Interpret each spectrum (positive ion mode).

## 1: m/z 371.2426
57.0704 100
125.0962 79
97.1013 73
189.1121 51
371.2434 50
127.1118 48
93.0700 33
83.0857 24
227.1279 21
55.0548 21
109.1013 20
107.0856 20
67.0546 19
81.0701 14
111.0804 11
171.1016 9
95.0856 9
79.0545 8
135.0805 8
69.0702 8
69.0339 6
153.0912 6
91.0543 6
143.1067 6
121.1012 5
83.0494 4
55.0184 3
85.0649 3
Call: Best ion formula, uncertain: C20H35O6+. tR 300 s.

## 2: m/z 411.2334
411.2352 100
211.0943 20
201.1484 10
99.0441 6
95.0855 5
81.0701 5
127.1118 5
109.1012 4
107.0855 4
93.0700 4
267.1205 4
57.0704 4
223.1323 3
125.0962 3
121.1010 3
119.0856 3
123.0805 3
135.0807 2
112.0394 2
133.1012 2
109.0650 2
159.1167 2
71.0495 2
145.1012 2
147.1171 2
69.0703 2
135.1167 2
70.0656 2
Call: Assigned ions: 211.0943 C9H16NaO4+, 201.1484 C11H21O3+, 127.1118 C8H15O+, 99.0441 C5H7O2+, 95.0855 C7H11+, 81.0701 C6H9+. Best ion formula, uncertain: C20H36NaO7+. tR 300 s.

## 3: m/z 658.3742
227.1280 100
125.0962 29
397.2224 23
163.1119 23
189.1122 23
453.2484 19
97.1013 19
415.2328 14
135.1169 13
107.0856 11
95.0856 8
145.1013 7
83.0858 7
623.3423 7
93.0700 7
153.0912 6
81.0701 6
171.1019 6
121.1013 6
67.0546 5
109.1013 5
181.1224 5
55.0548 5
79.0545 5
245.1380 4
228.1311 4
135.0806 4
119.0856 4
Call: Low-mass fragments fit 135.1169 C10H15+, 107.0856 C8H11+, 97.1013 C7H13+. tR 302 s.

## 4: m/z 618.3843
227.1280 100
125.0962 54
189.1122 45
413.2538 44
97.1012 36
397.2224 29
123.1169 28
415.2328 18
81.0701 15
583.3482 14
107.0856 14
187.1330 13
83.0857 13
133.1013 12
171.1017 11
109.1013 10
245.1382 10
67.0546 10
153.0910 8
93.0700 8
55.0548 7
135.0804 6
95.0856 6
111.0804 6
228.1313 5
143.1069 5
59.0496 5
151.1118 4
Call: Losses from the precursor: H2O + NH3 to 583.3482. Peaks explained: 227.1280 C12H19O4+, 189.1122 C9H17O4+. Best ion formula, uncertain: C31H56NO11+. tR 302 s.

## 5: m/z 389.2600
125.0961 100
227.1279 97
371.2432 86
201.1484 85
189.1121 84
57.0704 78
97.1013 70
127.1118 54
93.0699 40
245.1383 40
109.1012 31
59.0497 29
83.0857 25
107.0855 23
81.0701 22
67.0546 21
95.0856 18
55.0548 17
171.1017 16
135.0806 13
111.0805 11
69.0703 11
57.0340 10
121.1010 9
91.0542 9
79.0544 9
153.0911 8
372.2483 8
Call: Low-mass fragments fit 97.1013 C7H13+, 93.0699 C7H9+, 57.0704 C4H9+. tR 302 s.

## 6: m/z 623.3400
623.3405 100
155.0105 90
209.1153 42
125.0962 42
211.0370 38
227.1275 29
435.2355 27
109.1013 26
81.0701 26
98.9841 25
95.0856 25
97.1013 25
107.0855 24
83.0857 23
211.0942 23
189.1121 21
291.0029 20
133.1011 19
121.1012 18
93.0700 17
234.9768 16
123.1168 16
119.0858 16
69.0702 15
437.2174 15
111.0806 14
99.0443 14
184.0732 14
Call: Ion C31H52NaO11+, likely [M+Na]+ of C31H52O11; structure open. This scan alone may not settle the call. tR 303 s.

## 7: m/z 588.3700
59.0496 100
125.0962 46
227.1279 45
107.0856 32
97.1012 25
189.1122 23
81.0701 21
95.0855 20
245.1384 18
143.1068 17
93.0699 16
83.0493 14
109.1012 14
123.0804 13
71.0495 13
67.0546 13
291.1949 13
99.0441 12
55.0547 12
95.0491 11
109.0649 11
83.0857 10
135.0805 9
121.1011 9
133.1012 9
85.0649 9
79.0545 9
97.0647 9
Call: Main product ions: 227.1279 C12H19O4+, 107.0856 C8H11+, 97.1012 C7H13+, 59.0496 C3H7O+. Ion C30H54NO10+, likely [M+NH4]+ of C30H50O10; structure open. tR 304 s.

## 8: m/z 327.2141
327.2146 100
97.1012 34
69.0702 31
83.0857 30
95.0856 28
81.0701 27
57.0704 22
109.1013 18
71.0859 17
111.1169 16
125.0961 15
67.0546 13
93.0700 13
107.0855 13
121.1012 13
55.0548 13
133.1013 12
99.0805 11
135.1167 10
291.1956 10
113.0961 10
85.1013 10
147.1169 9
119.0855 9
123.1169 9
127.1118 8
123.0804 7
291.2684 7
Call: Fragment formulas: 97.1012 C7H13+, 95.0856 C7H11+, 83.0857 C6H11+, 69.0702 C5H9+. Best ion formula, uncertain: C16H32NaO5+. tR 304 s.

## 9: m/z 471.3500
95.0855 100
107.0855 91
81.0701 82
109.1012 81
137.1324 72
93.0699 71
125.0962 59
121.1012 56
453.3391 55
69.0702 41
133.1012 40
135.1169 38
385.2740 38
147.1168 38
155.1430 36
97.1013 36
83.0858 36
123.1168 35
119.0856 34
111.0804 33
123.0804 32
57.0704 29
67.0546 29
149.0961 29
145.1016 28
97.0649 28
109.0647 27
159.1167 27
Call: Losses from the precursor: H2O to 453.3391. Low-mass fragments fit 107.0855 C8H11+, 95.0855 C7H11+, 81.0701 C6H9+. Candidate ion formulas, none certain: C27H51O4S+, score 0.47. tR 304 s.

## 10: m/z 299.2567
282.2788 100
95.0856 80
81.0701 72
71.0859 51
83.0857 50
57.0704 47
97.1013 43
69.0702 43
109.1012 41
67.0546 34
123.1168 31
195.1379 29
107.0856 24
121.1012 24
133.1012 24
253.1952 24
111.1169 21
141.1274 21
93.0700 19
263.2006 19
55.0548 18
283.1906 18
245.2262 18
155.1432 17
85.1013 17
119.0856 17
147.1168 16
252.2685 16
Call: Losses from the precursor: 3 H2O to 245.2262. Peaks explained: 95.0856 C7H11+, 83.0857 C6H11+, 81.0701 C6H9+, 71.0859 C5H11+. Ion C18H35O3+, likely [M+H]+ of C18H34O3; structure open. Likely class: Fatty Acyls. tR 305 s.
Candidates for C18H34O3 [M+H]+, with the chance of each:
- 9-Oxooctadecanoic acid, CCCCCCCCCC(=O)CCCCCCCC(=O)O: 0.46
- 10-Oxooctadecanoic acid, CCCCCCCCC(=O)CCCCCCCCC(=O)O: 0.05
- FA 18:1+1O, CCCCCCCCC1OC1CCCCCCCC(=O)O: 0.04
- not listed: 0.45

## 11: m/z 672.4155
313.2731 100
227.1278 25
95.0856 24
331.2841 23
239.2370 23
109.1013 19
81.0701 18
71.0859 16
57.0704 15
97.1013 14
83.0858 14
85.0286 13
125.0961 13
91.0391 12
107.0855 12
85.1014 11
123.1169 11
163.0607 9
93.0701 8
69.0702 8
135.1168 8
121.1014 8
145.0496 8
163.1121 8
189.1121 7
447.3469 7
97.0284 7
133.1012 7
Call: Fragments: 313.2731 C19H37O3+, 227.1278 C12H19O4+. Best ion formula, uncertain: C31H62NO14+. tR 306 s.

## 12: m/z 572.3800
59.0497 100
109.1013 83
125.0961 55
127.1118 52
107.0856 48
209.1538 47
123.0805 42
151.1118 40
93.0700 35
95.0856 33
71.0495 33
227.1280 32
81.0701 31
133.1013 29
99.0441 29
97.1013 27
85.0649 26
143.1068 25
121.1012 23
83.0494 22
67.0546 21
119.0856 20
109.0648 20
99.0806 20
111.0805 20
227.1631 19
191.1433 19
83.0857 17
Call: Ion C30H54NO9+, likely [M+NH4]+ of C30H50O9; structure open. This scan alone may not settle the call. tR 307 s.

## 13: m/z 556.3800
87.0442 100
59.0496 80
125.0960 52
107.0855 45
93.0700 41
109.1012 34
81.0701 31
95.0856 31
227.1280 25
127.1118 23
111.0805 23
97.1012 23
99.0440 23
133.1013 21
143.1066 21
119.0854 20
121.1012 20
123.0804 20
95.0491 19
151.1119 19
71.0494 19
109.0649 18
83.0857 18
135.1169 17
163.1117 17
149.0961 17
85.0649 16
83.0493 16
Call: Low-mass fragments fit 107.0855 C8H11+, 87.0442 C4H7O2+, 59.0496 C3H7O+. Candidate ion formulas, none certain: C37H50NO3+, score 0.08. tR 308 s.

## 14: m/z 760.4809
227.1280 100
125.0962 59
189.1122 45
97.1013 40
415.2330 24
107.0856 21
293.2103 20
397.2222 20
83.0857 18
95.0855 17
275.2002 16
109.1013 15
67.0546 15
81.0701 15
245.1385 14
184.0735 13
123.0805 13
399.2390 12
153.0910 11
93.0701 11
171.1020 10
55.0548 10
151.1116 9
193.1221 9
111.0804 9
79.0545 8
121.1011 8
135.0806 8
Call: Ion C39H70NO13+, likely [M+NH4]+ of C39H66O13; structure open. tR 308 s.

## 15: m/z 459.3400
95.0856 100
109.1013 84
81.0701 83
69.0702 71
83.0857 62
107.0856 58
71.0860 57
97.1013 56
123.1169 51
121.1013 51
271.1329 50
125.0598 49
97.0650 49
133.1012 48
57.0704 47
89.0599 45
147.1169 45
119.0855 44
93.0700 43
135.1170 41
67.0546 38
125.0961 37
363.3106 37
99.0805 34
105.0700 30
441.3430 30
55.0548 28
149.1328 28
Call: Low-mass fragments fit 109.1013 C8H13+, 95.0856 C7H11+, 81.0701 C6H9+. tR 308 s.

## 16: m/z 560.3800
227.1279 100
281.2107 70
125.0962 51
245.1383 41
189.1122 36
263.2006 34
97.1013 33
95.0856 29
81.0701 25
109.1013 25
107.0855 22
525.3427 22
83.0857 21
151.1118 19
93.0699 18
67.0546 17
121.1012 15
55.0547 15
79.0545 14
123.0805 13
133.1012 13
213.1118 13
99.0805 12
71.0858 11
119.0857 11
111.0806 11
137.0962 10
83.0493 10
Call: Losses from the precursor: H2O + NH3 to 525.3427. Low-mass fragments fit 97.1013 C7H13+, 95.0856 C7H11+, 81.0701 C6H9+. Candidate ion formulas, none certain: C29H54NO9+, score 0.39. tR 309 s.

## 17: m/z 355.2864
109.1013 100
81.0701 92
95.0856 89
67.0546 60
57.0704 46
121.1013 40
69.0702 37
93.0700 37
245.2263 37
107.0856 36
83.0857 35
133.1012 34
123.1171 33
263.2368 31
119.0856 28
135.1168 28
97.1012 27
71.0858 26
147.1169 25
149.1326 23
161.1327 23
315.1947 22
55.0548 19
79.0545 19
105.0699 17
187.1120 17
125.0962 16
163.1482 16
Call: Fragment formulas: 109.1013 C8H13+, 95.0856 C7H11+, 81.0701 C6H9+, 69.0702 C5H9+, 67.0546 C5H7+, 57.0704 C4H9+. Ion C21H39O4+, likely [M+H]+ of C21H38O4; structure open. tR 310 s.

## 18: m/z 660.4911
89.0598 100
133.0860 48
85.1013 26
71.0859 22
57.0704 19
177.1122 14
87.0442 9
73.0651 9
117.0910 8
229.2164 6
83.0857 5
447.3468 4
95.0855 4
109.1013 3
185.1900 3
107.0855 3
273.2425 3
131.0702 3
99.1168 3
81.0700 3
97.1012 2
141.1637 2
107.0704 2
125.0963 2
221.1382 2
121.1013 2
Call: Fragments: 89.0598 C4H9O2+, 85.1013 C6H13+, 71.0859 C5H11+, 57.0704 C4H9+. Tentatively CCCCCCCCCCOCCOCCOCCOCCOCCOCCOCCOCCOCCOCCOCCO or a related isomer (C32H66O12, [M+NH4]+). Likely class: Organooxygen compounds. tR 310 s.
Candidates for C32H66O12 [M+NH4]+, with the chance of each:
- CCCCCCCCCCOCCOCCOCCOCCOCCOCCOCCOCCOCCOCCOCCO: 0.60
- not listed: 0.40

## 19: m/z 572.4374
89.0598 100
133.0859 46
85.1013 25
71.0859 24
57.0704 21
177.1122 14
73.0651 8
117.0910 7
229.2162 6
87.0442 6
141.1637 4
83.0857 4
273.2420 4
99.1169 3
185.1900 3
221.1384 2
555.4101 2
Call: Peaks explained: 177.1122 C8H17O4+, 89.0598 C4H9O2+, 85.1013 C6H13+, 73.0651 C4H9O+, 71.0859 C5H11+, 57.0704 C4H9+. Tentatively CCCCCCCCCCOCCOCCOCCOCCOCCOCCOCCOCCOCCO or a related isomer (C28H58O10, [M+NH4]+). tR 310 s.
Candidates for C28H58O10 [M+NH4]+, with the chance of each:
- CCCCCCCCCCOCCOCCOCCOCCOCCOCCOCCOCCOCCO: 0.54
- CC(C)CCCCCCCOCCOCCOCCOCCOCCOCCOCCOCCOCCO: 0.04
- not listed: 0.42

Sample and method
Organism or sample type: Homo sapiens
MS platform: Q Exactive
Preparation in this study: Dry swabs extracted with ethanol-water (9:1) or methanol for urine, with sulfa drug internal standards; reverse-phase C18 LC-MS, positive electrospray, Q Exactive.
Sample metadata: method: C18 positive ESI, Q Exactive; material: anal region; extract: ethanol-water (9:1); clinical group: healthy
Project: Amerindians UrbanizationGradient
Repository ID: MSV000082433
